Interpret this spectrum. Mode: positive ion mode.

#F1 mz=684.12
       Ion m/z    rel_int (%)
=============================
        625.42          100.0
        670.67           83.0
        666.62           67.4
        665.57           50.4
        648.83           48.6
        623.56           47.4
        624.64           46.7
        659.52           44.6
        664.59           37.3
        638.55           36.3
Likely inorganic or metal-containing ion. Estimated probability 0.65. Elutes at 737 s.

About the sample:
Organism: Mus musculus
Instrument: LTQ FT
Material: motor pool tissue section
Dataset: mouse embryo tissue section nanoDESI data dependent collection
